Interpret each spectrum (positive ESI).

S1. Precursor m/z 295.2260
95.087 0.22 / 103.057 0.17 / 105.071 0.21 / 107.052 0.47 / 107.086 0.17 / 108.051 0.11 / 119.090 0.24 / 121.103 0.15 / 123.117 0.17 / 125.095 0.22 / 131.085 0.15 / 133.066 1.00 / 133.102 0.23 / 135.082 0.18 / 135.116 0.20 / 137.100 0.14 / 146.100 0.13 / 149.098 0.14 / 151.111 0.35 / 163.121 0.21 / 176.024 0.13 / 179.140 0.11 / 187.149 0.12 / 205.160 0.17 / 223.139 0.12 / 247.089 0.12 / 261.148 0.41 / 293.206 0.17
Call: Ion formula probably C18H31O3+. Much of the strong signal is not assigned to this ion. Eluted at 5.1 min.

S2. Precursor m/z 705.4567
145.101 0.08 [C11H13+] / 147.118 0.04 [C11H15+] / 159.117 0.11 [C12H15+] / 161.133 0.05 [C12H17+] / 171.116 0.05 [C13H15+] / 173.132 0.17 [C13H17+] / 175.149 0.04 [C13H19+] / 193.123 0.10 [C12H17O2+] / 205.122 0.04 [C13H17O2+] / 207.137 0.05 [C13H19O2+] / 213.163 0.05 [C16H21+] / 219.137 0.04 / 243.210 0.07 [C18H27+] / 253.194 0.32 [C19H25+] / 254.197 0.07 / 271.205 1.00 [C19H27O+] / 272.209 0.19 / 273.219 0.07 / 281.189 0.14 [C20H25O+] / 289.216 0.84 [C19H29O2+] / 290.219 0.14 / 291.230 0.15 [C19H31O2+] / 299.200 0.98 [C20H27O2+] / 300.202 0.17 / 317.210 0.49 [C20H29O3+] / 318.213 0.09 / 335.222 0.22 [C20H31O4+] / 336.223 0.05
Call: Ion formula probably C40H65O10+. This ion alone may not settle the call. Eluted at 4.5 min.

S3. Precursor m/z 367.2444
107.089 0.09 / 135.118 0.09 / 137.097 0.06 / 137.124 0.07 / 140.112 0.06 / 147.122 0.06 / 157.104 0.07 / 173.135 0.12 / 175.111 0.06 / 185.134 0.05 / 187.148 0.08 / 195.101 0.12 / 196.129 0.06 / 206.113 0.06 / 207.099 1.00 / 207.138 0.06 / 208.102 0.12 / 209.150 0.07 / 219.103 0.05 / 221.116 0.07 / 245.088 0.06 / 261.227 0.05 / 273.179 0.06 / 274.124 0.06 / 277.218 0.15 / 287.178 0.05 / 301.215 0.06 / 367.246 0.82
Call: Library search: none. No formula scored well. By mass alone: 137.097 C9H13O+. Eluted at 4.9 min.

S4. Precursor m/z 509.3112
95.087 0.12 / 119.087 0.11 [C9H11+] / 121.029 0.15 [C7H5O2+] / 125.025 0.25 / 131.087 0.45 [C10H11+] / 133.103 0.13 / 135.046 0.15 / 135.118 0.11 [C10H15+] / 137.134 0.25 / 139.041 1.00 / 145.102 0.17 [C11H13+] / 149.061 0.24 / 153.055 0.40 [C8H9O3+] / 159.081 0.22 [C11H11O+] / 163.075 0.44 [C10H11O2+] / 163.148 0.11 [C12H19+] / 167.071 0.22 [C9H11O3+] / 173.133 0.98 [C13H17+] / 175.147 0.13 / 177.091 0.28 [C11H13O2+] / 181.086 0.21 [C10H13O3+] / 191.143 0.43 [C13H19O+] / 201.125 0.31 / 209.154 0.14 [C13H21O2+] / 219.137 0.83 [C14H19O2+] / 220.142 0.15 / 237.150 0.25 / 351.230 0.17
Call: The ion is C28H45O8+. Eluted at 3.9 min.
Candidates for C14H22O4 [2M+H]+, with the chance of each: C=C1C(=O)OC(CCCCCCCC)C1C(=O)O, p=0.30; none of these, p=0.70

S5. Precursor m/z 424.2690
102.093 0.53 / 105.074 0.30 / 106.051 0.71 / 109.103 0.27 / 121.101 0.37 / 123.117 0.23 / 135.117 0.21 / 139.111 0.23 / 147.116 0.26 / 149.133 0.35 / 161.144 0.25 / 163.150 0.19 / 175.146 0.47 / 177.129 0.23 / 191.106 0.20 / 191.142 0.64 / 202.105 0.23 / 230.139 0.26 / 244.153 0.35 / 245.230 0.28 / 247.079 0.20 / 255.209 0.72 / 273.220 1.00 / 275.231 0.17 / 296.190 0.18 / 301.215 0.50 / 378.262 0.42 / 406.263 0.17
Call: The ion is C23H38NO6+. Eluted at 4.7 min.

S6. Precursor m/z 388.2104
95.087 0.02 / 99.049 0.03 / 115.054 0.04 / 120.041 0.03 / 122.061 0.03 / 131.085 0.31 [C10H11+] / 133.103 0.11 / 134.105 0.02 / 143.088 0.03 / 155.087 0.03 / 157.107 0.09 / 174.143 0.02 / 179.085 0.02 / 185.135 0.03 / 188.094 0.02 / 205.058 0.03 / 205.079 0.02 / 211.147 0.03 / 239.180 0.13 [C18H23+ (loss of C4H7NO5)] / 240.180 0.04 / 241.173 0.02 / 244.204 0.02 / 285.184 1.00 [C19H25O2+ (loss of C3H5NO3)] / 286.191 0.20 [C19H26O2+•] / 287.189 0.03 / 311.228 0.03 / 323.107 0.03 / 331.186 0.02
Call: Ion formula probably C22H30NO5+. Eluted at 4.6 min.

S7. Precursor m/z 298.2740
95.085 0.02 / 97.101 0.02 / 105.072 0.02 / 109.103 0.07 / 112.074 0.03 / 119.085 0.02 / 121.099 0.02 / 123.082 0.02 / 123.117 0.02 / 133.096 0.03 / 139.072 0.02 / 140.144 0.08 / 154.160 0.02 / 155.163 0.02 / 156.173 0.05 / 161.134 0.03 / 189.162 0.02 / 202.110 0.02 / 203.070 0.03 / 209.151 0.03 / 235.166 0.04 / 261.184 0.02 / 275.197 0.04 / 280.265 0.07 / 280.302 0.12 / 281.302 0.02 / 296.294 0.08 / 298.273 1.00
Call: The ion is C18H36NO2+. Eluted at 4.8 min.

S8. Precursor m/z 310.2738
110.103 0.03 / 138.128 0.35 [C9H16N+ (loss of C10H20O2)] / 139.133 0.02 / 143.083 0.02 / 171.119 0.02 / 210.220 0.03 / 248.240 0.03 / 250.256 0.14 / 251.253 0.05 / 264.221 0.02 / 264.268 1.00 [C18H34N+ (loss of CH2O2)] / 265.269 0.19 / 266.248 0.07 [C17H32NO+ (loss of C2H4O)] / 267.254 0.02 / 292.263 0.03 / 310.272 0.42 [precursor]
Call: Ion formula probably C19H36NO2+. A better scan would help confirm this. Eluted at 5.0 min.

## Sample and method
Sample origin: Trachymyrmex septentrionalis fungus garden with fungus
MS platform: maXis
Method: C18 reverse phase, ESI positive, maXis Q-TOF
Material: fungus garden
Extract: dichloromethane-methanol 2:1
Strain: JKS1884
Dataset: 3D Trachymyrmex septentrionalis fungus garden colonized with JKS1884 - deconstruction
